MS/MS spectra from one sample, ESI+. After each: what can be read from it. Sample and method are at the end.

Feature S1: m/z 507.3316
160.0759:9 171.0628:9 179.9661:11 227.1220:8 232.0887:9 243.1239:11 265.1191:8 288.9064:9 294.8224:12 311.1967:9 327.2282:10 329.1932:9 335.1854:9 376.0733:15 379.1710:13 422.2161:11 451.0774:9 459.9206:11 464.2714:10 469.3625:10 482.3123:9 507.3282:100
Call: Tentative composition C29H47O7+. A better scan would help confirm this. tR 10.1 min.

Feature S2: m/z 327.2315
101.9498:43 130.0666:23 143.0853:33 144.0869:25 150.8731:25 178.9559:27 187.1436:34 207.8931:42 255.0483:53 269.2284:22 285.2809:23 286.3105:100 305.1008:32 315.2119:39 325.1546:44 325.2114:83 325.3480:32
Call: Tentative composition C20H32NaO2+. Another ion of the same compound would help confirm this. tR 11.1 min.

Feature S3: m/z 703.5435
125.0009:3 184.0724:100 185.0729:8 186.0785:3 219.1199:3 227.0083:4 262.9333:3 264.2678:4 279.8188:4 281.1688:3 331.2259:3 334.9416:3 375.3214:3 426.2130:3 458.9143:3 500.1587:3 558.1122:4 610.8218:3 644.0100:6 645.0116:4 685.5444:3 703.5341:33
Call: C38H76N2O7P+; most likely C38H75N2O7P as [M+H]+. No structure assigned. Likely class: Glycerophospholipids. (p = 0.84). tR 11.3 min.
Fragment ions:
  703.5341 = C38H76N2O7P+ (precursor)
  264.2678 = C18H34N+
  184.0724 = C5H15NO4P+

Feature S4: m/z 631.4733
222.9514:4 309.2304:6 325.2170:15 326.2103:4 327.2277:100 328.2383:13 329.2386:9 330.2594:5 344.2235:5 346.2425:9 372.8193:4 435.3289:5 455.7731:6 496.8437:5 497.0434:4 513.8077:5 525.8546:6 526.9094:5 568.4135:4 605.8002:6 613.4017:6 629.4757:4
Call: Tentative composition C40H64NaO4+. A better scan would help confirm this. (p = 0.69). tR 10.6 min.
Fragment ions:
  435.3289 = C30H43O2+

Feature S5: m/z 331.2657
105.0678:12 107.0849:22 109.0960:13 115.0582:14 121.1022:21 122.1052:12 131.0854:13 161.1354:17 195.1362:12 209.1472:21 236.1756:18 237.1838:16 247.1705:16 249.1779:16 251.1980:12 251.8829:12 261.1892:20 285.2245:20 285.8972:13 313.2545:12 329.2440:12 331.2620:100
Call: Tentative composition C22H35O2+. tR 12.0 min.

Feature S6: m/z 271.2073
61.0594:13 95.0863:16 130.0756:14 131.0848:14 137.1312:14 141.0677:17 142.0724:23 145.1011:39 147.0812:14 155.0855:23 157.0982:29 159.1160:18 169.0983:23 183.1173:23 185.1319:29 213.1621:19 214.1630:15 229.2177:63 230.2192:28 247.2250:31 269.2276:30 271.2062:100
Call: Tentative composition C19H27O+. A better scan would help confirm this. tR 11.2 min.

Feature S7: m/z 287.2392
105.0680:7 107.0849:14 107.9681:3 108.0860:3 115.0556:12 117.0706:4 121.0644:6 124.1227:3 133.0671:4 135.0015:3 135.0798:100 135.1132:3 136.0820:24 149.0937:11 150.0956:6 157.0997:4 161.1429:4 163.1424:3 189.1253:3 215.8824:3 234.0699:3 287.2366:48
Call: C20H31O+; most likely C20H30O as [M+H]+. No structure assigned. (p = 0.72). tR 11.8 min.
Fragment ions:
  287.2366 = C20H31O+ (precursor)
  157.0997 = C12H13+
  135.0798 = C9H11O+
  121.0644 = C8H9O+
  117.0706 = C9H9+
  115.0556 = C9H7+
  107.0849 = C8H11+
  105.0680 = C8H9+

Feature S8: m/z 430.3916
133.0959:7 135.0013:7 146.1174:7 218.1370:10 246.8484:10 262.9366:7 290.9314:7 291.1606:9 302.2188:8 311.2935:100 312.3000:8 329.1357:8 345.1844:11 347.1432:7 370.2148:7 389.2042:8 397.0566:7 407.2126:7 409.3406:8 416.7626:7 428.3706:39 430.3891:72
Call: Tentative composition C25H52NO4+. (p = 0.76). tR 10.6 min.
Fragment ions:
  430.3891 = C25H52NO4+ (precursor)
  311.2935 = C20H39O2+
  218.1370 = C10H20NO4+
  146.1174 = C7H16NO2+

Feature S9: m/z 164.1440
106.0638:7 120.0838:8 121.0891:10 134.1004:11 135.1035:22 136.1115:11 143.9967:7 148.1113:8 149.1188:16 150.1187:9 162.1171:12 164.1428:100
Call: C11H18N+; most likely C11H17N as [M+H]+. No structure assigned. (p = 0.85). tR 11.5 min.
Fragment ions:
  164.1428 = C11H18N+ (precursor)
  148.1113 = C10H14N+
  136.1115 = C9H14N+
  106.0638 = C7H8N+

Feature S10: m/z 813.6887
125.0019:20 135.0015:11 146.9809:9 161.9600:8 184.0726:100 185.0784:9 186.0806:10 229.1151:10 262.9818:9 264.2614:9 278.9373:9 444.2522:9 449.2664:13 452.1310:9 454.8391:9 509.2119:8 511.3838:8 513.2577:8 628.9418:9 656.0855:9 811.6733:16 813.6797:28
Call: Probably SM 42:2;O2, C47H93N2O6P, as [M+H]+. (p = 0.75). tR 10.8 min.
Fragment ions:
  511.3838 = C25H56N2O6P+
  184.0726 = C5H15NO4P+
  161.9600 = C3HNO5P+

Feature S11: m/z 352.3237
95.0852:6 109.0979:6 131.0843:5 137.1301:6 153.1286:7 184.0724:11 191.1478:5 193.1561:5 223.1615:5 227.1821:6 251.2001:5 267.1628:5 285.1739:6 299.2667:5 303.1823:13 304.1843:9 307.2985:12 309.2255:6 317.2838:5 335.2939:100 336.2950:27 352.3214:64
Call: Tentative composition C22H42NO2+. (p = 0.60). tR 11.2 min.
Fragment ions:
  352.3214 = C22H42NO2+ (precursor)
  335.2939 = C22H39O2+
  317.2838 = C22H37O+
  307.2985 = C21H39O+
  251.2001 = C16H27O2+
  193.1561 = C13H21O+
  153.1286 = C10H17O+
  131.0843 = C10H11+
  95.0852 = C7H11+

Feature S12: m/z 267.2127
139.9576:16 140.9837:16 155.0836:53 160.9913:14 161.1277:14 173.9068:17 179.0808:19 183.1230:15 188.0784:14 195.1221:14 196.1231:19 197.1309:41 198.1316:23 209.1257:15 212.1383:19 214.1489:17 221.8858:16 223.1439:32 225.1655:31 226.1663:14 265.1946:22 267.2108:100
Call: Tentative composition C20H27+. A better scan would help confirm this. Some main peaks are unassigned, so the spectrum may be mixed. tR 10.5 min.

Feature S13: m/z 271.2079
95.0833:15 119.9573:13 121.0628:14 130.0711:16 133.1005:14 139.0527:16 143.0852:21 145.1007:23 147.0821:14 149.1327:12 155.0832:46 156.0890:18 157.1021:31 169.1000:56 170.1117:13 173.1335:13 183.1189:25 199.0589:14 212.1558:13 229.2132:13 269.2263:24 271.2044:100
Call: Tentative composition C19H27O+. tR 11.3 min.

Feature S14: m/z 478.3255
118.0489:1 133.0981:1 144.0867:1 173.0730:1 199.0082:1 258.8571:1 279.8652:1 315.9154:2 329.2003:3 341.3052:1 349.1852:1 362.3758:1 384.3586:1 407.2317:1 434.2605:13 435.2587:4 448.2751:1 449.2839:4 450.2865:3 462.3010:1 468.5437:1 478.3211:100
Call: Tentative composition C33H40N3+. (p = 0.64). tR 10.1 min.
Candidates, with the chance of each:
  CCN=C1C=CC(=C(c2ccc(N(CC)CC)cc2)c2ccc(N(CC)CC)cc2)c2ccccc21 as [M+H]+: 0.41
  cascade blue, CCNc1cc(C(=C2C=CC(=[N+](CC)CC)C=C2)c2ccc(N(CC)CC)cc2)cc2ccccc12 as [M]+: 0.10
  none of these: 0.49
Fragment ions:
  478.3211 = C33H40N3+ (precursor)
  450.2865 = C31H36N3+
  448.2751 = C31H34N3+
  434.2605 = C30H32N3+
  329.2003 = C23H25N2+

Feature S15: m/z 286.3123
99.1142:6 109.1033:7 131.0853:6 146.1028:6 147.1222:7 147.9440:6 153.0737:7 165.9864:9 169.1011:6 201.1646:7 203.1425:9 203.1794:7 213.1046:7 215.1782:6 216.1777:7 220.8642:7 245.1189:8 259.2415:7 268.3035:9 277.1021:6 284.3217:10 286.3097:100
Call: Tentative composition C18H40NO+. A better scan would help confirm this. tR 10.3 min.

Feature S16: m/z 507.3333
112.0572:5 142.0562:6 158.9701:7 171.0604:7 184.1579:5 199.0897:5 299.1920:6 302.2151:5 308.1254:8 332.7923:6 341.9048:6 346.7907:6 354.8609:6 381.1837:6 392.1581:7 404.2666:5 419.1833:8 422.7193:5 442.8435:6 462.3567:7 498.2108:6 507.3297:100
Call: Tentative composition C29H47O7+. A better scan would help confirm this. tR 10.2 min.

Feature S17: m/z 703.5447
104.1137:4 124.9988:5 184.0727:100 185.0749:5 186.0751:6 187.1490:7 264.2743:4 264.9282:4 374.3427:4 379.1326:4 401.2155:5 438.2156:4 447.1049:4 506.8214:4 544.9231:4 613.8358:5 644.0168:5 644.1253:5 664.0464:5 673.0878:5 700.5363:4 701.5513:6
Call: C38H76N2O7P+; most likely C38H75N2O7P as [M+H]+. No structure assigned. A better scan would help confirm this. (p = 0.74). tR 11.2 min.
Fragment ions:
  374.3427 = C25H44NO+
  187.1490 = C14H19+
  184.0727 = C5H15NO4P+

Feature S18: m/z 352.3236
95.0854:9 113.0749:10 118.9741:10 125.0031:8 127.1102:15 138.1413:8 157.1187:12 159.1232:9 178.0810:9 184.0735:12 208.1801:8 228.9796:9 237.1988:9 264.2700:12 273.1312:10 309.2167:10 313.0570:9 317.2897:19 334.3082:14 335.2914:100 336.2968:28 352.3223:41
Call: Tentative composition C22H42NO2+. (p = 0.73). tR 11.2 min.
Fragment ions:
  352.3223 = C22H42NO2+ (precursor)
  335.2914 = C22H39O2+
  334.3082 = C22H40NO+
  264.2700 = C18H34N+
  127.1102 = C8H15O+
  95.0854 = C7H11+

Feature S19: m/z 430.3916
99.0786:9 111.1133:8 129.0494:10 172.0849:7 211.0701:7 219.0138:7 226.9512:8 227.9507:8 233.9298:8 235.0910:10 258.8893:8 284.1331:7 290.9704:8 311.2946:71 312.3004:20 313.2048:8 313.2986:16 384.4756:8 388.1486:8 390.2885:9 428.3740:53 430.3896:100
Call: Tentative composition C25H52NO4+. tR 10.6 min.

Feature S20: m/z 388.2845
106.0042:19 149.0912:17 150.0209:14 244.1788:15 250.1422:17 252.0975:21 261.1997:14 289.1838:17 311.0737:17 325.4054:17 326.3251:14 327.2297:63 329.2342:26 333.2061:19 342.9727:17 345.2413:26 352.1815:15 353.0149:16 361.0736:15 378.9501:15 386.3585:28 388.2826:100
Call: Composition C22H39NNaO3+; not identified further. Another ion of the same compound would help confirm this. Some main peaks are unassigned, so the spectrum may be mixed. tR 10.1 min.

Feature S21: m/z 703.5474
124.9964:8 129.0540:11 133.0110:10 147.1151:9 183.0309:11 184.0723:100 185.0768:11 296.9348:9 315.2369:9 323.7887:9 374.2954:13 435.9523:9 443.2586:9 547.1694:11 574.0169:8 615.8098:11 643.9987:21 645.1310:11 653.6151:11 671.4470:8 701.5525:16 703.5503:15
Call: C38H76N2O7P+; most likely C38H75N2O7P as [M+H]+. No structure assigned. A better scan would help confirm this. (p = 0.77). tR 11.1 min.
Fragment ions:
  184.0723 = C5H15NO4P+
  147.1151 = C11H15+
  129.0540 = C6H9O3+
  124.9964 = C4HN2O3+

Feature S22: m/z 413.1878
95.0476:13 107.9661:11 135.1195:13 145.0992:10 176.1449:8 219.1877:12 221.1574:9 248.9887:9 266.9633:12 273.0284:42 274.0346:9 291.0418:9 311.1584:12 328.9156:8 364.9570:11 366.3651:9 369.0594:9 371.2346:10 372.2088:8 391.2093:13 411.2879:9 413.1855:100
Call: [M+Na]+ of C22H31O4P; best candidate, uncertain: Isodecyl diphenyl phosphate, CC(C)CCCCCCCOP(=O)(Oc1ccccc1)Oc1ccccc1. tR 12.0 min.

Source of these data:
Source given for the study: mixed oral bacterial isolates
MS platform: maXis
Run details: material: biofilm extract
Project: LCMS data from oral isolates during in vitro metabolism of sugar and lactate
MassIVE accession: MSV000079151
